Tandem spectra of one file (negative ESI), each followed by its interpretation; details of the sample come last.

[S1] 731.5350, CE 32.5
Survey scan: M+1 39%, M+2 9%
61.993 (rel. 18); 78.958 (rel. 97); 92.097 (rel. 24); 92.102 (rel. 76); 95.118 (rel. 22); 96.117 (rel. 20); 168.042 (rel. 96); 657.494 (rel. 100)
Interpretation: The ion is C39H76N2O8P-. Eluted at 3.1 min.

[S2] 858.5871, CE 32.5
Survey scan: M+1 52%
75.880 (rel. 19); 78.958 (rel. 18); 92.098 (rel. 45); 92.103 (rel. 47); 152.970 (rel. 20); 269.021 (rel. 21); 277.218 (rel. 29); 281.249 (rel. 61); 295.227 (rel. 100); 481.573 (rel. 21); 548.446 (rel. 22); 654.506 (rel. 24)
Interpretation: A weak lead: PC 36:3;O, C44H82NO9P, [M+CH3COO]-. Eluted at 3.0 min.

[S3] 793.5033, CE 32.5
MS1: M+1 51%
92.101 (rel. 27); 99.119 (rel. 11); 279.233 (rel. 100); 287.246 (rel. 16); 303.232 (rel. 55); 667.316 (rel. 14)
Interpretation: Ion formula probably C44H74O10P-. Eluted at 3.0 min.

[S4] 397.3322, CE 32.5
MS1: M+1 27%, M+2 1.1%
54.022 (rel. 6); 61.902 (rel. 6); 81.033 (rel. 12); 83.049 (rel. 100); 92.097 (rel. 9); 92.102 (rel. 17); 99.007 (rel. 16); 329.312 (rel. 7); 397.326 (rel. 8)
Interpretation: The ion is C24H45O4-. A better scan would help confirm this. Eluted at 3.0 min.

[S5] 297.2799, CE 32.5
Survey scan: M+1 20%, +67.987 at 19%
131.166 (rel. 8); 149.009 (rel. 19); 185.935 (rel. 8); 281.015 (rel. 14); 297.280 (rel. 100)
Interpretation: The ion is C19H37O2-. Eluted at 3.0 min.

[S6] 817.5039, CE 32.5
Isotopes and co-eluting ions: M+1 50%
62.004 (rel. 13); 92.103 (rel. 45); 138.040 (rel. 15); 279.233 (rel. 32) "C18H31O2-"; 295.228 (rel. 18) "C18H31O3-"; 303.233 (rel. 100) "C20H31O2-"; 355.651 (rel. 16); 363.450 (rel. 16); 712.112 (rel. 17)
Interpretation: C46H74O10P-; most likely C46H75O10P as [M-H]-. No structure assigned. A better scan would help confirm this. Eluted at 3.0 min.

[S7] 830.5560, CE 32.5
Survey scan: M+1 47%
59.012 (rel. 10); 72.099 (rel. 4); 78.957 (rel. 7); 113.096 (rel. 11) "C7H13O-"; 168.043 (rel. 5) "C4H11NO4P-"; 179.107 (rel. 5) "C11H15O2-"; 255.233 (rel. 57) "C16H31O2-"; 293.212 (rel. 100) "C18H29O3-"; 293.244 (rel. 8); 307.229 (rel. 8); 756.516 (rel. 6) "C41H75NO9P- (C3H6O2 lost)"
Interpretation: Ion formula probably C44H81NO11P-. Eluted at 3.0 min.

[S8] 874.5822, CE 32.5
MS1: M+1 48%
92.099 (rel. 17); 137.096 (rel. 17); 155.108 (rel. 14) "C9H15O2-"; 168.043 (rel. 19) "C4H11NO4P-"; 209.119 (rel. 27) "C12H17O3-"; 221.029 (rel. 12) "C7H9O8-"; 251.229 (rel. 13); 283.263 (rel. 100) "C18H35O2-"; 291.197 (rel. 52); 309.207 (rel. 61) "C18H29O4-"; 800.540 (rel. 20)
Interpretation: C46H85NO12P-; most likely C44H82NO10P as [M+CH3COO]-. No structure assigned. Eluted at 3.0 min.

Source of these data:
Species: Homo sapiens
MS platform: Thermo Q Exactive Orbitrap
Study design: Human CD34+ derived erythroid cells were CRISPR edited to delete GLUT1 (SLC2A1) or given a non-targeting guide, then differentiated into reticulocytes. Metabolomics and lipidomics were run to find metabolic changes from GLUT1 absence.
Run details: method: lipidomics, negative mode; extract: MeOH:MeCN:H2O (5:3:2); material: cultured CD34+-derived reticulocytes
Title: Complete absence of GLUT1 does not impair human terminal erythroid differentiation
